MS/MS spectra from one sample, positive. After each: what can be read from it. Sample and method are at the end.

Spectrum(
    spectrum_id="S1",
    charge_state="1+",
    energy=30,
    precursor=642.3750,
    data={86.0961: (22, "C5H12N+"), 118.1248: 13, 184.0729: 100, 243.2534: 11, 451.3250: 11, 459.3070: 63, 482.7407: 12, 583.3026: 35, 642.3672: (30, "C31H58NNaO9P+ (precursor)")}
)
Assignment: Tentative composition C31H58NNaO9P+. Class: Glycerophospholipids. (p = 0.88). Retention time: 210 s.

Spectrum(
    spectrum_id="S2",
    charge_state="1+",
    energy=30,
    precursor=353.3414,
    data={69.0698: (84, "C5H9+"), 81.0696: (44, "C6H9+"), 83.0851: (77, "C6H11+"), 87.0020: 34, 95.0852: (70, "C7H11+"), 97.1018: (52, "C7H13+"), 109.1010: (100, "C8H13+"), 111.1167: (75, "C8H15+"), 123.0807: (51, "C8H11O+"), 123.1169: (97, "C9H15+"), 137.1320: (43, "C10H17+"), 151.1495: 49, 220.9753: 33}
)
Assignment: Ion C23H45O2+, likely [M+H]+ of C23H44O2; structure open. (p = 0.84) The spectrum may be mixed. Retention time: 211 s.

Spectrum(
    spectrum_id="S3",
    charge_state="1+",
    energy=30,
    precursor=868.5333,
    data={184.0731: (100, "C5H15NO4P+"), 185.0768: 3}
)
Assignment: Tentative composition C46H79NO12P+. (p = 0.69). Retention time: 211 s.

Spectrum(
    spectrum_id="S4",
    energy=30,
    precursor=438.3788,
    data={57.0862: 16, 85.0096: 18, 89.0594: 100, 123.9764: 18, 129.0321: 19, 129.8883: 15, 133.0862: 73, 181.0849: 17, 184.0735: 26, 185.1288: 18, 239.1490: (70, "C10H23O6+ (loss of C13H29N)"), 379.2845: 49, 380.3175: 38}
)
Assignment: Tentative composition C23H52NO6+. A better scan would help confirm this. (p = 0.72). Retention time: 211 s.
Ranked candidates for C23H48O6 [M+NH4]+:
  0.24 2-[2-[2-[2-(2-tridecoxyethoxy)ethoxy]ethoxy]ethoxy]ethanol, CCCCCCCCCCCCCOCCOCCOCCOCCOCCO
  0.76 none of these

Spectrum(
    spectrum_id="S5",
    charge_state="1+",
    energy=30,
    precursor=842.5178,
    data={184.0732: (100, "C5H15NO4P+"), 842.5180: (3, "C44H77NO12P+ (precursor)")}
)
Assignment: Tentative composition C44H77NO12P+. (p = 0.58). Retention time: 211 s.
Ranked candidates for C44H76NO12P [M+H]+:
  0.13 CCCCCC(O)C=CC1C(O)CC(O)C1CC=CCC(=O)OCC(COP(=O)([O-])OCC[N+](C)(C)C)OC(=O)CCCCCCCCc1oc(CCC)c(C)c1C
  0.11 CCCCCC(O)C=CC1C(O)CC(O)C1CC=CCC(=O)OC(COC(=O)CCCCCCCCc1oc(CCC)c(C)c1C)COP(=O)([O-])OCC[N+](C)(C)C
  0.76 none of these

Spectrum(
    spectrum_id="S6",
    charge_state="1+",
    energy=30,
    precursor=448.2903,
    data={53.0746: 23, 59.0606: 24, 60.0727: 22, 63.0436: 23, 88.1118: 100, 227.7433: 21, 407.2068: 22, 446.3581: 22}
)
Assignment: By mass alone: 88.1118 C5H14N+, 63.0436 C2H7O2+, 59.0606 C2H7N2+. Tentative formulas, best first: C22H42NO8+ 0.20. The spectrum may be mixed. Retention time: 212 s.

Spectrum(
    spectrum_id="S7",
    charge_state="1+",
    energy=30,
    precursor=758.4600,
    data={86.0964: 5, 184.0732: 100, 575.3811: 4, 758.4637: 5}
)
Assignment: Tentative formulas, best first: C39H69NO11P+ 0.61. Top candidate: [M+H]+ of C39H68NO11P. Under C39H69NO11P+: main product ions: 184.0732 C5H15NO4P+, 86.0964 C5H12N+. Retention time: 212 s.

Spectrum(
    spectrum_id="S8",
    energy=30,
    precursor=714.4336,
    data={86.0963: 4, 184.0521: 4, 184.0733: (100, "C5H15NO4P+"), 185.0760: 4}
)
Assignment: A weak lead: PS 31:4, C37H64NO10P, [M+H]+. A better scan would help confirm this. (p = 0.67). Retention time: 212 s.

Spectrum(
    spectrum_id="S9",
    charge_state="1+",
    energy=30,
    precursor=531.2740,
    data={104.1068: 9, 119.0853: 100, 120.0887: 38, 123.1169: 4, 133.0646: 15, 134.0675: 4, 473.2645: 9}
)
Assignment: By mass alone: 119.0853 C9H11+, 104.1068 C5H14NO+. Retention time: 213 s.

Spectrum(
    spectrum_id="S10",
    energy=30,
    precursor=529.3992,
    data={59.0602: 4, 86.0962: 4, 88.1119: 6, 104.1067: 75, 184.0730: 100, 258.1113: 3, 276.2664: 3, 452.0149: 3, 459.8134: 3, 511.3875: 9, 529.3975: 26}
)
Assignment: Tentative formulas, best first: C32H53N2O4+ 0.87. Top candidate: [M+H]+ of C32H52N2O4. Under C32H53N2O4+: main product ions: 511.3875 C32H51N2O3+, 104.1067 C5H14NO+, 88.1119 C5H14N+, 86.0962 C5H12N+, 59.0602 C2H7N2+. Retention time: 213 s.

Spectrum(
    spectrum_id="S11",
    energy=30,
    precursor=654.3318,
    data={184.0730: 3, 337.0241: 3, 393.0854: (8, "C15H23O8P2+"), 469.1190: 3, 525.1804: (28, "C25H35O8P2+ (loss of C8H19N)"), 581.2428: (100, "C29H43O8P2+ (loss of C4H11N)"), 582.2455: 10, 637.3054: (50, "C33H51O8P2+ (loss of NH3)"), 638.3090: 6}
)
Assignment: Tentatively CC(C)(C)c1ccc(OP2(=O)OCC3(CO2)COP(=O)(Oc2ccc(C(C)(C)C)cc2C(C)(C)C)OC3)c(C(C)(C)C)c1 or a related isomer (C33H50O8P2, [M+NH4]+). A better scan would help confirm this. (p = 0.51). Retention time: 213 s.
Ranked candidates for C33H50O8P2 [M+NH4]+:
  0.36 CC(C)(C)c1ccc(OP2(=O)OCC3(CO2)COP(=O)(Oc2ccc(C(C)(C)C)cc2C(C)(C)C)OC3)c(C(C)(C)C)c1
  0.05 CC(C)(C)c1cccc(C(C)(C)C)c1OP1(=O)OCC2(CO1)COP(=O)(Oc1c(C(C)(C)C)cccc1C(C)(C)C)OC2 (in silico)
  0.59 none of these

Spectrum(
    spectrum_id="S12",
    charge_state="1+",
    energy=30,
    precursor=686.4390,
    data={86.0961: 3, 184.0731: (100, "C5H15NO4P+"), 686.4292: 4}
)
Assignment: Likely the lipid PS O-30:4 (C36H64NO9P, [M+H]+). (p = 0.85). Retention time: 213 s.

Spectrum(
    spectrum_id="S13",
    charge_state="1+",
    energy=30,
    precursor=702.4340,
    data={89.0597: 9, 133.0854: 8, 184.0731: (100, "C5H15NO4P+"), 185.0768: 4, 702.4355: (4, "C36H65NO10P+ (precursor)")}
)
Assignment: A weak lead: PS 30:3, C36H64NO10P, [M+H]+. (p = 0.54). Retention time: 213 s.

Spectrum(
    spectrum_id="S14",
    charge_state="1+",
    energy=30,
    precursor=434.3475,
    data={55.0541: (76, "C4H7+"), 68.0426: 83, 74.0964: 93, 97.0646: (100, "C6H9O+"), 123.0821: 99, 222.1750: 75}
)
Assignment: The ion is C23H48NO6+. A better scan would help confirm this. (p = 0.97) The spectrum may be mixed. Retention time: 213 s.

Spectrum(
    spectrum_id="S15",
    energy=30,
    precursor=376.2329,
    data={88.1119: (100, "C5H14N+"), 95.9392: 53, 97.0646: (90, "C6H9O+"), 99.0433: (63, "C5H7O2+"), 113.0597: (98, "C6H9O2+")}
)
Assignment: Tentative composition C18H34NO7+. Another ion of the same compound would help confirm this. (p = 0.71). Retention time: 213 s.

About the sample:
Organism or sample type: Caenorhabditis elegans
MS platform: Thermo Orbitrap ID-X Tribrid
Study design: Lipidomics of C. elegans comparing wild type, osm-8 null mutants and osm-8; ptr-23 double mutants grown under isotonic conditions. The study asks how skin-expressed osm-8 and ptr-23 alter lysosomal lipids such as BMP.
Material: whole worms (day 1 adults)
Genotype: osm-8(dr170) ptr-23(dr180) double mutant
Method: positive mode lipidomics, C18
Medium: NGM plates with OP50, 51 mM NaCl
Time: day 1 adult
Dataset: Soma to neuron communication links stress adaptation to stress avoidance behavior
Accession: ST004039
